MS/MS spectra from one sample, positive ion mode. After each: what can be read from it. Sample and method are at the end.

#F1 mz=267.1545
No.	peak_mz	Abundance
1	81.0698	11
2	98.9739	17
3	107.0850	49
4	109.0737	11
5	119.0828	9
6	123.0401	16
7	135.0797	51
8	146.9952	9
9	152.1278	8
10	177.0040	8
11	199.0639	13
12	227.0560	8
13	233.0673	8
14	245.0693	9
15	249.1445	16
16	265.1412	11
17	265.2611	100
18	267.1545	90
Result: Ion formula probably C13H24NaO4+. This scan alone may not settle the call. Eluted at 5.8 min.

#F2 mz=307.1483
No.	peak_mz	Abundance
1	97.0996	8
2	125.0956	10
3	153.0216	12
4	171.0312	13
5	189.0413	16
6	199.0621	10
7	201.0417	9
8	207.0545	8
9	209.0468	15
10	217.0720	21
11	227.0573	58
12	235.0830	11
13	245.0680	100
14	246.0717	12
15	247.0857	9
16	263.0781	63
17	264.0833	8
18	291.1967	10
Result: Probably not a sample metabolite as such: calcium adduct ion, CaC12H29NO3S+. Eluted at 5.7 min.

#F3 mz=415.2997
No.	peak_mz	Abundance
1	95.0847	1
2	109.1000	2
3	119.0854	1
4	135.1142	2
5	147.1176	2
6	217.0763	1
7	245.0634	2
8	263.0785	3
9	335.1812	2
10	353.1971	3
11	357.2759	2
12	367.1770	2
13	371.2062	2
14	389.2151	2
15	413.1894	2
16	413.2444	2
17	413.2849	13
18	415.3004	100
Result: No annotation. Eluted at 5.5 min.

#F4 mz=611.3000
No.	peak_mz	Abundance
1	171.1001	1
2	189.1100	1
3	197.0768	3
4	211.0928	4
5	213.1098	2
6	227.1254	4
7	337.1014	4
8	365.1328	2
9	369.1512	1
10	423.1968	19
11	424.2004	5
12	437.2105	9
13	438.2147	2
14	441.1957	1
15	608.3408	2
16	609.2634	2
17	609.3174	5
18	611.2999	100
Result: Ion formula probably C29H48NaO12+. Eluted at 5.6 min.
Fragment ions: 611.2999 = C29H48NaO12+ precursor; 437.2105 = C21H34NaO8+ loss of C8H14O4; 213.1098 = C9H18NaO4+; 211.0928 = C9H16NaO4+; 197.0768 = C8H14NaO4+

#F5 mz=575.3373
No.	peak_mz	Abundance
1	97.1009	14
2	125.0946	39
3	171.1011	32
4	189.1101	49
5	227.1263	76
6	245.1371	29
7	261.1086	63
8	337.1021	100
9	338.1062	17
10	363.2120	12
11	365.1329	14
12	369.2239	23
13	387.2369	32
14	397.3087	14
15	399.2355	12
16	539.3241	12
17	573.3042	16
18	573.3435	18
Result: Ion formula probably C29H51O11+. Eluted at 5.7 min.
Fragment ions: 539.3241 = C29H47O9+ loss of 2 H2O; 399.2355 = C21H35O7+ loss of C8H16O4; 397.3087 = C27H41O2+ loss of C2H10O9; 387.2369 = C20H35O7+ loss of C9H16O4; 369.2239 = C20H33O6+; 245.1371 = C12H21O5+; 227.1263 = C12H19O4+; 189.1101 = C9H17O4+; 171.1011 = C9H15O3+; 125.0946 = C8H13O+; 97.1009 = C7H13+

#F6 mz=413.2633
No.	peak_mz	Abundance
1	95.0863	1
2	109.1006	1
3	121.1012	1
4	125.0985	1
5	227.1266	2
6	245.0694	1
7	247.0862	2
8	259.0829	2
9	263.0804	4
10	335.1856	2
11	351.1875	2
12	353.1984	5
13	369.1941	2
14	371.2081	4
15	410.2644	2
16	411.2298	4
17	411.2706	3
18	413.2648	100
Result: Ion formula probably C24H38NaO4+. This scan alone may not settle the call. Eluted at 5.6 min.

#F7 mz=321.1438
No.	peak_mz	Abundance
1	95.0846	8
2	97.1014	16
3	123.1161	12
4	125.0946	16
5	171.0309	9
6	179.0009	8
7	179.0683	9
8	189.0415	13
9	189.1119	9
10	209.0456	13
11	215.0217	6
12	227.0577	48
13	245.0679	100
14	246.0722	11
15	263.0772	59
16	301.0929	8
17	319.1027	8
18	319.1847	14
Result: Low-mass fragments fit 97.1014 C7H13+. Tentative formulas, best first: C16H21N2O5+ (score 0.17, explains 77%). Eluted at 5.8 min.

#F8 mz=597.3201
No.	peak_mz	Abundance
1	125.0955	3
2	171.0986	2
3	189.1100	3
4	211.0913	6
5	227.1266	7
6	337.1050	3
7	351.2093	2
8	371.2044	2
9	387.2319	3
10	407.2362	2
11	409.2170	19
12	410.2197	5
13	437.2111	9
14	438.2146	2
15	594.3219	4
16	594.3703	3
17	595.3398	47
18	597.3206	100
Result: The ion is C29H50NaO11+. Eluted at 5.7 min.

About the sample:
Organism or sample type: Homo sapiens
Mass spectrometer: impact
Study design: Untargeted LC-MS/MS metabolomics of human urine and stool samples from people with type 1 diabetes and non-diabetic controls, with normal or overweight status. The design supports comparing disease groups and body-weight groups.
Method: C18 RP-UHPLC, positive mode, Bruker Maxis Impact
Material: Stool
Dataset: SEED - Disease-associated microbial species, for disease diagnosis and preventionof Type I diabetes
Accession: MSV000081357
